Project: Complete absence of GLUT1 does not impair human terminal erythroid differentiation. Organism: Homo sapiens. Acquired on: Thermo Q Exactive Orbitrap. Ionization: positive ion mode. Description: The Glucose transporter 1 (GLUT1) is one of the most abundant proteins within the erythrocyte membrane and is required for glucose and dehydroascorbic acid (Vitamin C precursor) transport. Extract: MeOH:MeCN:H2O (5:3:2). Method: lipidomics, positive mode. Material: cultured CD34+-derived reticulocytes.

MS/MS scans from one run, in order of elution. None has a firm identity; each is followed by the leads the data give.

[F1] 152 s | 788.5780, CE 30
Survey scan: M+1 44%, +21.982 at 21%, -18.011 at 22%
56.9357 | 4%; 86.0971 | 7% "C5H12N+"; 92.1050 | 12%; 184.0734 | 100% "C5H15NO4P+"; 337.2724 | 5%; 410.8867 | 4%; 714.9065 | 5%
Result: Ion C43H83NO9P+, likely [M+H]+ of C43H82NO9P; structure open. This scan alone may not settle the call. Confidence 0.75.

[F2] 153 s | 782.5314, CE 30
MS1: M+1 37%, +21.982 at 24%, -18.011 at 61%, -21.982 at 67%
66.9490 | 13%; 86.0973 | 19% "C5H12N+"; 94.8931 | 14%; 117.0701 | 12% "C9H9+"; 184.0730 | 100% "C5H15NO4P+"; 230.8020 | 14%; 307.7053 | 15%; 539.1858 | 14%
Result: Tentative composition C43H77NO9P+. Confidence 0.63.

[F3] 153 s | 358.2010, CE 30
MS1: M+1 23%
59.0612 | 6%; 74.0607 | 7%; 90.1275 | 4%; 92.1042 | 12%; 122.8625 | 4%; 126.8851 | 4%; 135.0804 | 18% "C9H11O+"; 148.1294 | 4%; 161.0960 | 18% "C11H13O+"; 191.1065 | 100% "C12H15O2+ (piece *C(C)(C)c1ccc(OCC2CO2)cc1)"; 221.9592 | 4%; 358.1998 | 11% "C21H28NO4+ (precursor)"
Result: [M+NH4]+ of C21H24O4, probably Bisphenol A diglycidyl ether, CC(C)(c1ccc(OCC2CO2)cc1)c1ccc(OCC2CO2)cc1. Confidence 0.87.
Candidates for C21H24O4 [M+NH4]+, with the chance of each: Bisphenol A diglycidyl ether, CC(C)(c1ccc(OCC2CO2)cc1)c1ccc(OCC2CO2)cc1 (87%); other (13%)

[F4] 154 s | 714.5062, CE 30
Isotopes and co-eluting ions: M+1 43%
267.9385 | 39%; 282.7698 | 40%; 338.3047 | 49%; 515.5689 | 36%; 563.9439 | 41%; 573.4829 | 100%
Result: Tentative composition C39H73NO8P+. Some main peaks are unassigned, so the spectrum may be mixed.

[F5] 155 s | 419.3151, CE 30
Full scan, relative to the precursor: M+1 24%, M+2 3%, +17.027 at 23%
52.0721 | 3%; 57.0708 | 37% "C4H9+"; 59.0612 | 14%; 71.0863 | 100% "C5H11+"; 85.1017 | 56% "C6H13+"; 97.0868 | 5%; 118.8938 | 5%; 135.0803 | 33% "C9H11O+"; 148.1073 | 4%; 149.0232 | 64% "C8H5O3+"; 191.1065 | 13% "C12H15O2+"; 192.1095 | 15%; 209.1170 | 36% "C12H17O3+"
Result: Ion C26H43O4+, likely [M+H]+ of C26H42O4; structure open. Likely class: Benzene and substituted derivatives. Confidence 0.94.
Candidates for C26H42O4 [M+H]+, with the chance of each: Diisononyl phthalate, CC(C)CCCCCCOC(=O)c1ccccc1C(=O)OCCCCCCC(C)C (30%); Bis(3,5,5-trimethylhexyl) phthalate, CC(CCOC(=O)c1ccccc1C(=O)OCCC(C)CC(C)(C)C)CC(C)(C)C (8%); Maxacalcitol, C=C1C(=CC=C2CCCC3(C)C2CCC3C(C)OCCC(C)(C)O)CC(O)CC1O (6%); bis(2,4-dimethylheptyl) benzene-1,2-dicarboxylate, CCCC(C)CC(C)COC(=O)c1ccccc1C(=O)OCC(C)CC(C)CCC (4%); CC(C)CCCCCCCOC(=O)c1ccccc1C(=O)OCCCCCC(C)C (3%); other (49%)

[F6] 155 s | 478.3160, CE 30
59.0613 | 31%; 75.0449 | 6% "C3H7O2+"; 88.1126 | 90%; 135.0804 | 39% "C9H11O+"; 161.1117 | 5%; 173.0836 | 4%; 209.1172 | 100% "C12H17O3+"; 214.1425 | 4%; 251.1640 | 21% "C15H23O3+"
Result: Tentative composition C27H44NO6+. Confidence 0.81. The spectrum may be mixed.

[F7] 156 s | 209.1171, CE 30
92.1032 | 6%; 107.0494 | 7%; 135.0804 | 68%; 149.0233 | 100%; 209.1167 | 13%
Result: Composition C12H17O3+; not identified further. May be an in-source fragment. Some main peaks are unassigned, so the spectrum may be mixed. The spectrum may be mixed.

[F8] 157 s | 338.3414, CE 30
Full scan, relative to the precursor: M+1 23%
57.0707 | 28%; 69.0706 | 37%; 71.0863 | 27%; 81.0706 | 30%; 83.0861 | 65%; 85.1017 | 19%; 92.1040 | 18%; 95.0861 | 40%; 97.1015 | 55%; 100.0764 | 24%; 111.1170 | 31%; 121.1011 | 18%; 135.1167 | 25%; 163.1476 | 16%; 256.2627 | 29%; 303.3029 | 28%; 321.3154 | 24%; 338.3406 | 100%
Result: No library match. Tentative formulas, best first: C22H44NO+, score 0.87. Top candidate: [M+H]+ of C22H43NO. If C22H44NO+: assigned ions: 321.3154 C22H41O+, 163.1476 C12H19+, 135.1167 C10H15+, 121.1011 C9H13+, 111.1170 C8H15+, 100.0764 C5H10NO+, 97.1015 C7H13+, 95.0861 C7H11+, 85.1017 C6H13+, 83.0861 C6H11+, 81.0706 C6H9+, 71.0863 C5H11+, 69.0706 C5H9+, 57.0707 C4H9+. Neutral losses: NH3 to 321.3154.

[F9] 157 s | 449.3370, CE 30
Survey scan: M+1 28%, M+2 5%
59.0613 | 100% "C2H7N2+"
Result: Tentative composition C26H45N2O4+. This scan alone may not settle the call. Confidence 0.82.

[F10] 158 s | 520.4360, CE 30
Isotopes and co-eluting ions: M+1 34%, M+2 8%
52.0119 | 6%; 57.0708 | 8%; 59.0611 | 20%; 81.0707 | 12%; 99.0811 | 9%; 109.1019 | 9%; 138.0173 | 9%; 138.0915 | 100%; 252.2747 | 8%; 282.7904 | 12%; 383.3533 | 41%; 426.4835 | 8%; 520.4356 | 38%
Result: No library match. Tentative formulas, best first: C32H58NO4+, score 0.82. If C32H58NO4+: assigned ions: 383.3533 C24H47O3+, 138.0915 C8H12NO+, 109.1019 C8H13+, 99.0811 C6H11O+, 81.0707 C6H9+, 57.0708 C4H9+.

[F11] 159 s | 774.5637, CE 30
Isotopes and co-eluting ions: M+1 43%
86.0969 | 6% "C5H12N+"; 92.1005 | 5%; 92.1067 | 3%; 124.9997 | 3%; 184.0732 | 100% "C5H15NO4P+"
Result: Likely the lipid PC 34:2;O (C42H80NO9P, [M+H]+). Confidence 0.85.

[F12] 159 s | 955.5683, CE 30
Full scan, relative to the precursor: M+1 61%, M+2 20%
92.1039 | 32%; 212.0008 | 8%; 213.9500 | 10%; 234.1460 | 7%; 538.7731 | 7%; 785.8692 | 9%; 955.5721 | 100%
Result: Tentative composition C56H84KO10+. Another ion of the same compound would help confirm this.

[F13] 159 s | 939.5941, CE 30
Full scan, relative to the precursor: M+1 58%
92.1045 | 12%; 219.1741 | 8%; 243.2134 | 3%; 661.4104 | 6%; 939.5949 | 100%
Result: Tentative composition C56H84NaO10+. Another ion of the same compound would help confirm this.

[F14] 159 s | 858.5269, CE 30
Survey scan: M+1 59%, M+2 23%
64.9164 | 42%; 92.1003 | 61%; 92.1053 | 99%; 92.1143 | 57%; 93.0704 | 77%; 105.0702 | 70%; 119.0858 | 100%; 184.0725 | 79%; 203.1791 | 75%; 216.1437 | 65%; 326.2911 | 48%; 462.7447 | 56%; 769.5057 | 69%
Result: Tentative composition C46H78NNaO10P+. Another ion of the same compound would help confirm this.

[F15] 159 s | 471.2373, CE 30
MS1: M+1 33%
59.0612 | 16%; 83.0498 | 33% "C5H7O+"; 92.1003 | 4%; 92.1051 | 7%; 107.0494 | 43% "C7H7O+"; 149.0598 | 17% "C9H9O2+"; 159.0798 | 7%; 163.1115 | 100% "C11H15O+"; 205.2159 | 4%; 260.0114 | 4%; 309.1319 | 9%; 457.0710 | 5%; 471.2385 | 36% "C27H35O7+ (precursor)"
Result: Ion C27H35O7+, likely [M+H]+ of C27H34O7; structure open. This scan alone may not settle the call. Confidence 0.71.
Candidates for C27H34O7 [M+H]+, with the chance of each: CC(C)(C)c1cc(CCC(=O)OCC2(COC(=O)CCc3ccc(O)cc3)COC2)ccc1O (in silico) (16%); other (84%)

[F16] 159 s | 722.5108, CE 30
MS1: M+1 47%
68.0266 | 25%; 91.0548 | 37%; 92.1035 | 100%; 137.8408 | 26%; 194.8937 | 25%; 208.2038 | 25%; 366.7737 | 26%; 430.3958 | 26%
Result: Tentative composition C41H73NO7P+. This scan alone may not settle the call. Some main peaks are unassigned, so the spectrum may be mixed.

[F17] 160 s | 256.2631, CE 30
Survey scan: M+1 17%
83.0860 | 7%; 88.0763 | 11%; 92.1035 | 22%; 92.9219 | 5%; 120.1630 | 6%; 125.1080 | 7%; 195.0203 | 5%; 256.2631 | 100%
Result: Tentative composition C16H34NO+.

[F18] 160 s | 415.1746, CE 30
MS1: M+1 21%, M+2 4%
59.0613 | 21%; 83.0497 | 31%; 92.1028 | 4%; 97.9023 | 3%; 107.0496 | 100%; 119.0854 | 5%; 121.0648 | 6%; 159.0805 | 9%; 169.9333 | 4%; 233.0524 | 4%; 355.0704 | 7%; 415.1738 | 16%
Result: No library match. Tentative formulas, best first: C23H27O7+, score 0.86. Top candidate: [M+H]+ of C23H26O7. If C23H27O7+: fragment formulas: 159.0805 C11H11O+, 121.0648 C8H9O+, 119.0854 C9H11+, 107.0496 C7H7O+, 83.0497 C5H7O+.

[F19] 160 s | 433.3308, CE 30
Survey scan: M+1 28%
57.0707 | 60% "C4H9+"; 59.0613 | 70%; 71.0862 | 100% "C5H11+"; 85.1018 | 68% "C6H13+"; 92.1021 | 29%; 149.0231 | 78% "C8H5O3+"
Result: Ion C27H45O4+, likely [M+H]+ of C27H44O4; structure open. Likely class: Benzene and substituted derivatives. Confidence 0.89.
Candidates for C27H44O4 [M+H]+, with the chance of each: CC(C)CCCCCCCOC(=O)c1ccccc1C(=O)OCCCCCCC(C)C (14%); 2-O-decyl 1-O-nonyl benzene-1,2-dicarboxylate, CCCCCCCCCCOC(=O)c1ccccc1C(=O)OCCCCCCCCC (9%); other (77%)

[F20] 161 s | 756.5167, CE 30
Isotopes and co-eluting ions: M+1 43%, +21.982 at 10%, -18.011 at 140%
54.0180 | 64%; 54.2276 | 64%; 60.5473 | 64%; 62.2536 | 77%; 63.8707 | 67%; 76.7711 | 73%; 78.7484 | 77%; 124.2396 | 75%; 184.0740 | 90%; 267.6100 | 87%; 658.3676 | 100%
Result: Tentative composition C41H75NO9P+. Some main peaks are unassigned, so the spectrum may be mixed.

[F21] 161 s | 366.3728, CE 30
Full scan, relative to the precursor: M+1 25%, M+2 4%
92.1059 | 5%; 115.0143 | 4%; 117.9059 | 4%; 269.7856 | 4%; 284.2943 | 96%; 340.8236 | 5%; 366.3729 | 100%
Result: Composition C24H48NO+; not identified further.

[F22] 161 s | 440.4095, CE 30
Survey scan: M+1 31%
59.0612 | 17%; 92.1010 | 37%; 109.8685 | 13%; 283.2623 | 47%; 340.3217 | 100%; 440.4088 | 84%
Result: Tentative composition C27H54NO3+.

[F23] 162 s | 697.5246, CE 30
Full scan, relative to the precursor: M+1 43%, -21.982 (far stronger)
59.0614 | 16% "C2H7N2+"; 86.0970 | 22% "C5H12N+"; 92.1031 | 9%; 120.9578 | 7%; 137.0223 | 6%; 146.9816 | 35% "C2H5NaO4P+"; 150.9686 | 7%; 196.2455 | 7%; 197.1672 | 8%; 357.9154 | 7%; 363.8987 | 9%; 420.1324 | 7%; 426.4041 | 8%; 455.4063 | 8%; 505.3009 | 7%; 514.4596 | 100% "C32H61NNaO2+"; 549.3405 | 9%; 638.4516 | 69%
Result: [M+Na]+ of SM 32:1;O2, C37H75N2O6P. This scan alone may not settle the call. Confidence 0.92.

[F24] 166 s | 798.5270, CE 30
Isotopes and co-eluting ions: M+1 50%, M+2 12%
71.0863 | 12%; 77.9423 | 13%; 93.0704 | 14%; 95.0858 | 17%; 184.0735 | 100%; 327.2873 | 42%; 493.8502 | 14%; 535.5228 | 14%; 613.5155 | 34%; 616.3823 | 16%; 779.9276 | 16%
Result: Ion C43H77NO10P+, likely [M+H]+ of C43H76NO10P; structure open.

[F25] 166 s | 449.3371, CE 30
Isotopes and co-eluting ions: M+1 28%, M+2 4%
59.0612 | 100% "C2H7N2+"
Result: Tentative composition C26H45N2O4+. Confidence 0.83.
